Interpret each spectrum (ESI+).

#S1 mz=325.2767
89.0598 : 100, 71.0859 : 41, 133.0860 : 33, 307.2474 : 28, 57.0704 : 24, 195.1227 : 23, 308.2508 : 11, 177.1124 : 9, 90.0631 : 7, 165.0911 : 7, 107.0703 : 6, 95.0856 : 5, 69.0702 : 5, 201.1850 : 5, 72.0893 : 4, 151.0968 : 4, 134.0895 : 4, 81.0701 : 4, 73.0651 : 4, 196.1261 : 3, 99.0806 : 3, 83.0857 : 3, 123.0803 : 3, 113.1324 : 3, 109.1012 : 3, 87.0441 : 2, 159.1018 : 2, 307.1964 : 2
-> Tentative composition C16H38NO5+. The selected precursor is its M+1 isotope peak. Confidence 0.62. Observed at 4.8 min.

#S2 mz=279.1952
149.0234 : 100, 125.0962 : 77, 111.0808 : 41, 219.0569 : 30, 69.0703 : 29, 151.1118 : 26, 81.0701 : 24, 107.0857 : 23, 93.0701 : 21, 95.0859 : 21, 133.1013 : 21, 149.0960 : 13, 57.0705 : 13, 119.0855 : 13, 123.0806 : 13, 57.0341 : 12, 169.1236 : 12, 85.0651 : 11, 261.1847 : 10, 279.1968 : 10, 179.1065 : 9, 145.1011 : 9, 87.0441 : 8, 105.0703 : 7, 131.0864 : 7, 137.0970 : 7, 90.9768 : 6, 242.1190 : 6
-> The ion is C17H27O3+. Confidence 1.00. Observed at 7.1 min.
Peak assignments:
279.1968 precursor
261.1847 C17H25O2+ (H2O lost)
179.1065 C11H15O2+
151.1118 C10H15O+
149.0960 C10H13O+
145.1011 C11H13+
137.0970 C9H13O+
131.0864 C10H11+
119.0855 C9H11+
111.0808 C7H11O+
107.0857 C8H11+
105.0703 C8H9+
95.0859 C7H11+
93.0701 C7H9+
87.0441 C4H7O2+
85.0651 C5H9O+
81.0701 C6H9+
69.0703 C5H9+
57.0705 C4H9+
57.0341 C3H5O+

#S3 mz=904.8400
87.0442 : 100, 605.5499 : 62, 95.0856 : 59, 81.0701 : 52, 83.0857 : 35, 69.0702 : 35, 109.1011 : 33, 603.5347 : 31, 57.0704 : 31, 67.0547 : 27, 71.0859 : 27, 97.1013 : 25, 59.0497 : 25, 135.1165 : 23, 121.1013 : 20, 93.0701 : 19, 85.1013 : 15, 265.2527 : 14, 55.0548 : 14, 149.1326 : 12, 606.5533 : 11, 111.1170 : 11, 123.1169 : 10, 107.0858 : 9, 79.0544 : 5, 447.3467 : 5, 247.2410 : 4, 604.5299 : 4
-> Fragments with one fitting formula: 149.1326 C11H17+, 135.1165 C10H15+, 123.1169 C9H15+, 111.1170 C8H15+, 109.1011 C8H13+, 107.0858 C8H11+, 97.1013 C7H13+, 95.0856 C7H11+, 93.0701 C7H9+, 87.0442 C4H7O2+, 85.1013 C6H13+, 83.0857 C6H11+, 81.0701 C6H9+, 79.0544 C6H7+, 71.0859 C5H11+, 69.0702 C5H9+, 67.0547 C5H7+, 59.0497 C3H7O+, 57.0704 C4H9+, 55.0548 C4H7+. Observed at 7.2 min.

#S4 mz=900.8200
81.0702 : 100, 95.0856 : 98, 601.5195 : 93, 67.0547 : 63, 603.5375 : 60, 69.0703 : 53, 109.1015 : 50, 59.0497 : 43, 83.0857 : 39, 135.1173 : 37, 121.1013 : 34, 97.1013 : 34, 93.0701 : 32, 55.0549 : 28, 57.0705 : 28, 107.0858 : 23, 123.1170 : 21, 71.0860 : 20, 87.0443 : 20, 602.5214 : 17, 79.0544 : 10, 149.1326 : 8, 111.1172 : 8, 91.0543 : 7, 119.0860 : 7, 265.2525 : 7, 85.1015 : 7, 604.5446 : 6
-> Fragments with one fitting formula: 149.1326 C11H17+, 135.1173 C10H15+, 123.1170 C9H15+, 119.0860 C9H11+, 111.1172 C8H15+, 109.1015 C8H13+, 107.0858 C8H11+, 97.1013 C7H13+, 95.0856 C7H11+, 93.0701 C7H9+, 91.0543 C7H7+, 87.0443 C4H7O2+, 85.1015 C6H13+, 83.0857 C6H11+, 81.0702 C6H9+, 79.0544 C6H7+, 71.0860 C5H11+, 69.0703 C5H9+, 67.0547 C5H7+, 59.0497 C3H7O+, 57.0705 C4H9+, 55.0549 C4H7+. Observed at 7.6 min.

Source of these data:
Species: Homo sapiens
Instrument: Q Exactive
Preparation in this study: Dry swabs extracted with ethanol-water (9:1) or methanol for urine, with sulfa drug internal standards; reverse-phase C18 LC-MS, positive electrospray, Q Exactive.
Clinical group: healthy
Extract: ethanol-water (9:1)
Material: nasal cavity
Method: C18 positive ESI, Q Exactive
Study: Amerindians UrbanizationGradient
